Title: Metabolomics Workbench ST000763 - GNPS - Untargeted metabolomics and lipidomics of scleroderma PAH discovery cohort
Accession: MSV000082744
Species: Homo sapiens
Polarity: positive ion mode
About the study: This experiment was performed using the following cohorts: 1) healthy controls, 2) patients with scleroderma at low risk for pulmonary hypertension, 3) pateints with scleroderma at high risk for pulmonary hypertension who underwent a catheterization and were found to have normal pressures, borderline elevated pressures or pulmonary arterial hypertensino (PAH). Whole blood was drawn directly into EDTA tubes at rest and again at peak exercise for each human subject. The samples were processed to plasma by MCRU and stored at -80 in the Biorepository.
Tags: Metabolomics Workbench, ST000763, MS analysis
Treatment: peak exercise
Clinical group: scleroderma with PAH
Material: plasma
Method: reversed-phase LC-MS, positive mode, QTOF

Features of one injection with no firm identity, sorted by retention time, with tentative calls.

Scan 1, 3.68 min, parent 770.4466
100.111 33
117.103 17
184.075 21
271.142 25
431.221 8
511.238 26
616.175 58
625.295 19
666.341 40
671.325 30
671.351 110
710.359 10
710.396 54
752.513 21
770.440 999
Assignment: Low-mass fragments fit 117.103 C5H13N2O+, 100.111 C6H14N+.

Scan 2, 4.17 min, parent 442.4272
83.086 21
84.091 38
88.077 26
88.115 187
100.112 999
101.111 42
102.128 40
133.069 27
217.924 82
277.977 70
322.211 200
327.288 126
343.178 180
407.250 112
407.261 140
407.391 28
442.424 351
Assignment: Low-mass fragments fit 100.112 C6H14N+. Ranked ion formulas (unconfirmed): C27H56NO3+ (score 0.29, explains 36%).

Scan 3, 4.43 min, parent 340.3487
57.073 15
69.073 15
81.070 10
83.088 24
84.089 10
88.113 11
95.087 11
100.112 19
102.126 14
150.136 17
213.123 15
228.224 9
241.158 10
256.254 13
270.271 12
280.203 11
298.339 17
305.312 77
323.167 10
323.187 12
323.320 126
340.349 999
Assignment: Mass differences fit H2O + NH3 to 305.312, C2H2O to 298.339. Low-mass fragments fit 100.112 C6H14N+, 95.087 C7H11+, 88.113 C5H14N+, 81.070 C6H9+.

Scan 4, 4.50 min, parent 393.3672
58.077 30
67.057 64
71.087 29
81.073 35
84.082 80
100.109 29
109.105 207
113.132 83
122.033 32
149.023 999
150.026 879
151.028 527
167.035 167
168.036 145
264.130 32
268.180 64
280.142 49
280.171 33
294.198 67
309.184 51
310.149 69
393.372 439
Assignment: Low-mass fragments fit 113.132 C8H17+, 84.082 C5H10N+.

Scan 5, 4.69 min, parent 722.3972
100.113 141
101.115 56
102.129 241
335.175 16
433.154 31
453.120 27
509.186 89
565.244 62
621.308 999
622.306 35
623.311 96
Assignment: Low-mass fragments fit 102.129 C6H16N+, 100.113 C6H14N+.

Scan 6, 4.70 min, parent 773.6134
125.001 10
153.102 20 C8H13N2O+
153.139 23 C9H17N2+
184.073 314 C5H15NO4P+
191.144 11
219.176 52 C15H23O+
622.323 8
713.391 8
755.585 43
756.590 11
773.615 999 precursor
Assignment: A weak lead: SM 38:2;O3, C43H85N2O7P, [M+H]+.

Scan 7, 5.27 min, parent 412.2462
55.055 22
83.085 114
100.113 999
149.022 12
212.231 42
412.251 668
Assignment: Low-mass fragments fit 100.113 C6H14N+, 83.085 C6H11+. Ranked ion formulas (unconfirmed): C25H34NO4+ (score 0.23, explains 82%).

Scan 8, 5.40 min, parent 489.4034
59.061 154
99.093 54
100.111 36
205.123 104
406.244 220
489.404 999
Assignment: Low-mass fragments fit 100.111 C6H14N+, 59.061 C2H7N2+.
